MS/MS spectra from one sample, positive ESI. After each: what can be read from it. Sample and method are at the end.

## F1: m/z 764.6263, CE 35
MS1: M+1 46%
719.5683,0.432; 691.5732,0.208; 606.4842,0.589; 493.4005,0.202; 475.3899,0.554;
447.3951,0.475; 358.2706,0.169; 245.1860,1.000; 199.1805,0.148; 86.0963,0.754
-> Neutral losses: C2H7N to 719.5683. Small ions: 86.0963 C5H12N+. Possible markers: 86.0963 (leucine or isoleucine immonium). Retention 261 s.

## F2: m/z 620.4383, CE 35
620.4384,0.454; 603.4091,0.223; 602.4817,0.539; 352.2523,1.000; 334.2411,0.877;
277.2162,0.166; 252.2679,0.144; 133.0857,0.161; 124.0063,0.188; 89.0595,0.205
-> Ion formula C32H62NO10+; adduct and structure open. A better scan would help confirm this. The spectrum may be mixed. Retention 261 s.

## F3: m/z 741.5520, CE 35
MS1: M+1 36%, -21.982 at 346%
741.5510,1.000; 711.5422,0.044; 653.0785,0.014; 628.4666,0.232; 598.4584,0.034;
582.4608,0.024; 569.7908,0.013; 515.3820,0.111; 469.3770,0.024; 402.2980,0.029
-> Tentative formulas, best first: C39H79N2NaO7P+ (score 0.13, explains 88%). Neutral losses: CH2O to 711.5422. Retention 261 s.

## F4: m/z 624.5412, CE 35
624.5466,0.184 = C34H74NO8+ precursor; 607.5140,0.209 = C34H71O8+; 299.2945,0.445 = C19H39O2+; 241.2520,0.285 = C16H33O+; 221.1382,0.212;
177.1119,0.273; 133.0858,0.721; 117.0908,0.297 = C6H13O2+; 89.0595,1.000; 85.1011,0.530 = C6H13+
-> Likely formula C34H70O8 ([M+NH4]+, ion C34H74NO8+). Class: Organooxygen compounds. The spectrum may be mixed. Retention 261 s.

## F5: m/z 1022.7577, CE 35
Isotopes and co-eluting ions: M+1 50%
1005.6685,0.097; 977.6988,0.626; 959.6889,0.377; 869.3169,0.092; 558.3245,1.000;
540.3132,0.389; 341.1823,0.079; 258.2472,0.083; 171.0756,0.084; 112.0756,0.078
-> Neutral losses: C2H7N to 977.6988. Small ions: 112.0756 C6H10NO+. Retention 260 s.

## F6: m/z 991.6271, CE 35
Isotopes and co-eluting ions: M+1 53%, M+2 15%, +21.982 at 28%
963.6321,1.000 = C57H83N6O7+; 660.4379,0.566 = C40H58N3O5+; 642.4268,0.967 = C40H56N3O4+; 497.3740,0.696 = C31H49N2O3+; 479.3627,0.791 = C31H47N2O2+;
469.3802,0.462 = C30H49N2O2+; 451.3693,0.679 = C30H47N2O+; 433.3581,0.641 = C30H45N2+; 159.0915,0.984 = C10H11N2+; 136.0754,0.707 = C8H10NO+
-> Ion formula probably C58H83N6O8+. Retention 260 s.

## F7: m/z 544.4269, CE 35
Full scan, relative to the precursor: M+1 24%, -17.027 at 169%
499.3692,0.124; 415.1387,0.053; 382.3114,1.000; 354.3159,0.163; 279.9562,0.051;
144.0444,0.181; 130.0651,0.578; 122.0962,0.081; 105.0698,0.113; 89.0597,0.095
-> Tentative formulas, best first: C36H54N3O+ (score 0.55, explains 72%). Assuming C36H54N3O+: main product ions: 499.3692 C34H47N2O+, 382.3114 C26H40NO+, 354.3159 C25H40N+, 144.0444 C9H6NO+, 130.0651 C9H8N+, 122.0962 C8H12N+, 105.0698 C8H9+. Neutral losses: C2H7N to 499.3692. Retention 261 s.

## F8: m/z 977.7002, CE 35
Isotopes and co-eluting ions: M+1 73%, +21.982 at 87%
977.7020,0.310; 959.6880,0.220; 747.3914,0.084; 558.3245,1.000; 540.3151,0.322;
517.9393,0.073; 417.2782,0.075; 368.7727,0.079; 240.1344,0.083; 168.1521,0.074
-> Neutral losses: H2O to 959.6880. Retention 260 s.

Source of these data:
Organism or sample type: Homo sapiens
Acquired on: Obitrap ID-X Tribrid
Study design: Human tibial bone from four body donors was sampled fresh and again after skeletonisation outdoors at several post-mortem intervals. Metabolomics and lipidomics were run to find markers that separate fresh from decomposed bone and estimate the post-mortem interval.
This injection: time: 834 days post-mortem; clinical group: deceased body donor; material: tibial bone; decomposition stage: Skeletonised; method: reversed-phase C18, positive ESI, lipidomics
Data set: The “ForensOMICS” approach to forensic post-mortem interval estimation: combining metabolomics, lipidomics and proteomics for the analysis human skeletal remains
